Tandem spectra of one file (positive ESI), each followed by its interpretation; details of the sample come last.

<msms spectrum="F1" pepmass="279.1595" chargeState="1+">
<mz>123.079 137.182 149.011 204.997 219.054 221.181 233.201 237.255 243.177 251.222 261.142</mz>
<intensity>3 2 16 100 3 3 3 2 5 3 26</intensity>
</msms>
Ion formula C16H23O4+; adduct and structure open. This scan alone may not settle the call. Some main peaks are unassigned, so the spectrum may be mixed. It comes off at 4.9 min.

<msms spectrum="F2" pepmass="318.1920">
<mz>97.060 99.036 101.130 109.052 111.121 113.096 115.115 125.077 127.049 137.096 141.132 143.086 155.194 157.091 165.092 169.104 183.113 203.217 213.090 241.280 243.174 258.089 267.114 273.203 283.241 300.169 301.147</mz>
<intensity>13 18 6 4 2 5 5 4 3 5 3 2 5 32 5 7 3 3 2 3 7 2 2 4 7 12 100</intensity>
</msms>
Ion formula C15H28NO6+; adduct and structure open. This scan alone may not settle the call. Some main peaks are unassigned, so the spectrum may be mixed. It comes off at 4.9 min.

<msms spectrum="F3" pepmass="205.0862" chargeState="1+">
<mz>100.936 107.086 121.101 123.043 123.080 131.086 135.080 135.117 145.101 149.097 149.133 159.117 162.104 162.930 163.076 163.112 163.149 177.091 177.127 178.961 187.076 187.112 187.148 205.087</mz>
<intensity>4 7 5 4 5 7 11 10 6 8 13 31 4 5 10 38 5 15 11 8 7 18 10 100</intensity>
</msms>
Precursor loses H2O to 187.076, CO to 177.091, C2H2O to 163.076, C2H2O3 to 131.086. Main product ions: 177.091 C11H13O2+, 135.080 C9H11O+. Best ion formula, uncertain: C12H13O3+. It comes off at 5.0 min.

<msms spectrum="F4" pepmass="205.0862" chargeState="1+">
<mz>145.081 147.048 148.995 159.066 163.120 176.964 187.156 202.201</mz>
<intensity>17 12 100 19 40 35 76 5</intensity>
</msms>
Best ion formula, uncertain: C12H13O3+. This scan alone may not settle the call. Some main peaks are unassigned, so the spectrum may be mixed. It comes off at 5.0 min.

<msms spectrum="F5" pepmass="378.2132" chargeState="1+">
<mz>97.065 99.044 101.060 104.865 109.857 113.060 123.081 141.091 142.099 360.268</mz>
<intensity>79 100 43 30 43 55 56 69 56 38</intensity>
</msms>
Best ion formula, uncertain: C17H32NO8+. This spectrum alone may not be enough to confirm it. Confidence 0.52. It comes off at 5.1 min.

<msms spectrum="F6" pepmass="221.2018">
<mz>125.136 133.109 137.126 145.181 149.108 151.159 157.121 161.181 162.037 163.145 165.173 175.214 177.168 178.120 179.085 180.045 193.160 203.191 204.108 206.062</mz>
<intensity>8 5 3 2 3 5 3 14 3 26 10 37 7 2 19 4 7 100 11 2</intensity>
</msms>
Precursor loses H2O to 203.191, C2H4O2 to 161.181. It comes off at 4.9 min.

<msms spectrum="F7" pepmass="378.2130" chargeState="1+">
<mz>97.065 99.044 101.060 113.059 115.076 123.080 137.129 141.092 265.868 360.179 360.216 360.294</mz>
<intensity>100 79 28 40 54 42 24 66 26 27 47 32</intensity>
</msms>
Ranked ion formulas (unconfirmed): C17H32NO8+ (72% of fragment height). It comes off at 4.9 min.

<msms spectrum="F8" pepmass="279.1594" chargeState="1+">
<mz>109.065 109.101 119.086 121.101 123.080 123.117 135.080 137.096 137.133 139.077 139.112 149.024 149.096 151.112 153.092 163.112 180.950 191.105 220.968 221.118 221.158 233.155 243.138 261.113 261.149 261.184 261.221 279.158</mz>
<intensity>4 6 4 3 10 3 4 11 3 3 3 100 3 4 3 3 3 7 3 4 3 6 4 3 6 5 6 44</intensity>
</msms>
Main product ions: 191.105 C12H15O2+, 149.024 C8H5O3+, 137.096 C9H13O+, 123.080 C8H11O+. Likely formula C16H22O4 ([M+H]+, ion C16H23O4+). Confidence 1.00. It comes off at 5.1 min.
Ranked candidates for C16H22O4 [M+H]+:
Dibutyl phthalate, CCCCOC(=O)c1ccccc1C(=O)OCCCC: 16%
Diisobutyl phthalate, CC(C)COC(=O)c1ccccc1C(=O)OCC(C)C: 7%
bis(prop-1-ynyl) decanedioate, CC#COC(=O)CCCCCCCCC(=O)OC#CC: 4%
Octyl hydrogen phthalate, CCCCCCCCOC(=O)c1ccccc1C(=O)O: 3%
bis(but-2-ynyl) octanedioate, CC#CCOC(=O)CCCCCCC(=O)OCC#CC: 3%
not listed: 67%

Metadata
Instrument: LTQ Velos ETD
This injection: method: lipidomics LC-MS/MS positive mode; run type: blank
Dataset: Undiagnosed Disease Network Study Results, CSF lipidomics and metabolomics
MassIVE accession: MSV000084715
